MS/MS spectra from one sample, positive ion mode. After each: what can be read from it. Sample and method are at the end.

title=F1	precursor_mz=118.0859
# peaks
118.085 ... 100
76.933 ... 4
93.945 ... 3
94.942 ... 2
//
Ion formula probably C5H12NO2+. A better scan would help confirm this. RT = 785 s

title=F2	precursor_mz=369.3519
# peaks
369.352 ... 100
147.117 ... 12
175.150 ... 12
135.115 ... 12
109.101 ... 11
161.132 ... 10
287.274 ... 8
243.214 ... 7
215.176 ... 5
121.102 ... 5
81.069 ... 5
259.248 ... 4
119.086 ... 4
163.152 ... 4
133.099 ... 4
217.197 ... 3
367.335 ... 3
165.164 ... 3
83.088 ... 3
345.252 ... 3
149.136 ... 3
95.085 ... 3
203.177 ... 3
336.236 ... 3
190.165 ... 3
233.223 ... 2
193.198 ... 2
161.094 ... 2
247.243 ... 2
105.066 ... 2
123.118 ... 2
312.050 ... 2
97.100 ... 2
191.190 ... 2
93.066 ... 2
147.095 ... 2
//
Composition C27H45+; not identified further. A better scan would help confirm this. RT = 786 s

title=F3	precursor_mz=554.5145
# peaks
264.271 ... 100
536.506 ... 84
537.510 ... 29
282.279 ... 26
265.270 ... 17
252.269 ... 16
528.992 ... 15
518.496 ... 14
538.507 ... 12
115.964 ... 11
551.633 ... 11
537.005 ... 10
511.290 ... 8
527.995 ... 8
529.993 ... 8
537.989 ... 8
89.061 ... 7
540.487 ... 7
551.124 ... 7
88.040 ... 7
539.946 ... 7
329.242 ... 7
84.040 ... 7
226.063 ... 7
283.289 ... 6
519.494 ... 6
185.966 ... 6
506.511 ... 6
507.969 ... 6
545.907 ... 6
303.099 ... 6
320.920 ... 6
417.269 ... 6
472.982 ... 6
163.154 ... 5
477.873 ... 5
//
Composition C34H68NO4+; not identified further. RT = 790 s

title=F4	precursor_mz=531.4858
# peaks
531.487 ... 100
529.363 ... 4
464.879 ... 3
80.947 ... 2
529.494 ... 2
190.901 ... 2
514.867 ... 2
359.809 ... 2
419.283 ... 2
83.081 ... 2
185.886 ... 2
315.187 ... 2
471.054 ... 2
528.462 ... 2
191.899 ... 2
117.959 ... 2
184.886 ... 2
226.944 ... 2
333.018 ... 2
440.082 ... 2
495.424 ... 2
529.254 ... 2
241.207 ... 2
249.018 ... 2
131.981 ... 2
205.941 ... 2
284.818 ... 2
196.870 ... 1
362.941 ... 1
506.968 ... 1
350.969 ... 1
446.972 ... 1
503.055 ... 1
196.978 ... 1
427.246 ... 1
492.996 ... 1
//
Ion formula probably C32H64N2NaO2+. This ion alone may not settle the call. RT = 798 s

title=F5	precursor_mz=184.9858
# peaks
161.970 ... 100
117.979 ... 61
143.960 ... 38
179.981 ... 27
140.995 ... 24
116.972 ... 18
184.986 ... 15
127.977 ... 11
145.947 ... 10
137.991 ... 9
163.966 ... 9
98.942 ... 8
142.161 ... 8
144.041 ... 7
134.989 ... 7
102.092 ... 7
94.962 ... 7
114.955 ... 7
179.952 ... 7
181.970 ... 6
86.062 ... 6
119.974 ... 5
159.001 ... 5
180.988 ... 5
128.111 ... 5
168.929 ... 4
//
Reads as inorganic or metal-containing ion. RT = 808 s

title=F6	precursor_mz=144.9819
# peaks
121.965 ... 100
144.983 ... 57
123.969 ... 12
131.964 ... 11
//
Reads as inorganic or metal-containing ion. A better scan would help confirm this. RT = 812 s

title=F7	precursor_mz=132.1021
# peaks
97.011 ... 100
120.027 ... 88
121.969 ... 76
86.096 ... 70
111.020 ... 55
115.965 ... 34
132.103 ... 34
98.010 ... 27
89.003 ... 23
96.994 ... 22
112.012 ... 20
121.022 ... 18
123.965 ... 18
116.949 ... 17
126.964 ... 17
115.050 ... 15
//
Losses from the precursor: CH2O2 to 86.096. C6H14NO2+; most likely C6H13NO2 as [M+H]+. No structure assigned. Much of the strong signal is not assigned to this ion. RT = 814 s

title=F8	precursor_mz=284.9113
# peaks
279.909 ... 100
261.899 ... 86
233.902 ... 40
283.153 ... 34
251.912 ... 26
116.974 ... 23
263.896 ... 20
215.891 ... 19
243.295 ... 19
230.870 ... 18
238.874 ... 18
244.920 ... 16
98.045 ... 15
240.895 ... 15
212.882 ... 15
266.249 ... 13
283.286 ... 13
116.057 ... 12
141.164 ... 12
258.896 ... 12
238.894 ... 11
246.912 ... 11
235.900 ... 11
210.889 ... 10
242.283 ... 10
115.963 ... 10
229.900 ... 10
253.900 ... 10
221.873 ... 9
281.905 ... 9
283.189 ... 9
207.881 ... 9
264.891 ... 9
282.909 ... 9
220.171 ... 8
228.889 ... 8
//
Reads as inorganic or metal-containing ion. RT = 815 s

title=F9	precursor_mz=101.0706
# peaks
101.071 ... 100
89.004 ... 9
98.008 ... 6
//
Ion formula probably C4H9N2O+. A better scan would help confirm this. RT = 818 s

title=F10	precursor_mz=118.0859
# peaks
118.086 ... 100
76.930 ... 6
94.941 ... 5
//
Ion formula probably C5H12NO2+. A better scan would help confirm this. RT = 819 s

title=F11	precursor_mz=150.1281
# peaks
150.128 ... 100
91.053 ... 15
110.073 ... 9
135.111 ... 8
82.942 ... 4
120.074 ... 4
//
Ion formula probably C10H16N+. A better scan would help confirm this. RT = 822 s

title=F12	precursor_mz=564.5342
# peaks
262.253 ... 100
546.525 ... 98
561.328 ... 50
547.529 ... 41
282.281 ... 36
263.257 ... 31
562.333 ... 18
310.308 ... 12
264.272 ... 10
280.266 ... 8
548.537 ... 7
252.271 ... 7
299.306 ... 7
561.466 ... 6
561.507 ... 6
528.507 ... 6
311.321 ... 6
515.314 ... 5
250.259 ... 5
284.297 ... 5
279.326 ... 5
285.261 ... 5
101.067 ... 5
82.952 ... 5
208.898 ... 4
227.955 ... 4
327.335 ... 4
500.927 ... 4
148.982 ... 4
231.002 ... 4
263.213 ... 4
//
Tentatively the lipid Cer 36:2;O2 (C36H69NO3, [M+H]+). The call may need more than this one scan. RT = 826 s

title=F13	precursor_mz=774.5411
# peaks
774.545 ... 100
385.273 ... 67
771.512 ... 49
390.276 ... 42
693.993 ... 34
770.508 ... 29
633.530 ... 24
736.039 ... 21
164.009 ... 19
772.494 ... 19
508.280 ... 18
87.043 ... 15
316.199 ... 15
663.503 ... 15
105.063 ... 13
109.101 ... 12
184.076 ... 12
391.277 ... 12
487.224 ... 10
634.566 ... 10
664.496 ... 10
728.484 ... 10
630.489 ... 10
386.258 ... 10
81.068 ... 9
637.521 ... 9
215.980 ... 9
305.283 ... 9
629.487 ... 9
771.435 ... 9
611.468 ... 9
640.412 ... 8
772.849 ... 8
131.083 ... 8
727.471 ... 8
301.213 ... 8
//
Ion formula probably C45H77NO7P+. A better scan would help confirm this. RT = 827 s

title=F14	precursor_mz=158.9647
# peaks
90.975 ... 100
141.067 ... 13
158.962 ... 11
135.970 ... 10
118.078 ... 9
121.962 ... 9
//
Probably not a sample metabolite as such: salt cluster ion, C2H2O4Na3+. A better scan would help confirm this. RT = 831 s

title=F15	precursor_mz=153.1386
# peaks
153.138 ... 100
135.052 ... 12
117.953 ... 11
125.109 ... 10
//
Ion formula probably C9H17N2+. RT = 834 s

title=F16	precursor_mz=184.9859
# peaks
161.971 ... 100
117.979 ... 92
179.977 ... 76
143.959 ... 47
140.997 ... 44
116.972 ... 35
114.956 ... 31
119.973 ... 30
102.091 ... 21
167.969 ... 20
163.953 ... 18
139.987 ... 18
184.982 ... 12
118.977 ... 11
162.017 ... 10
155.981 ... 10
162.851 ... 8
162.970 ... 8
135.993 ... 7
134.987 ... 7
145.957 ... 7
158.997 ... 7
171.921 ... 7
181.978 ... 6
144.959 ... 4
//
Reads as inorganic or metal-containing ion. RT = 839 s

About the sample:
Source: Mus musculus
Acquired on: Bruker impact HD (Q-TOF)
Preparation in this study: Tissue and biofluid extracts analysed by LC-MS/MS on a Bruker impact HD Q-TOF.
Time: embryonic day 17.5
Treatment: saline (vehicle control)
Material: maternal small intestine
Project: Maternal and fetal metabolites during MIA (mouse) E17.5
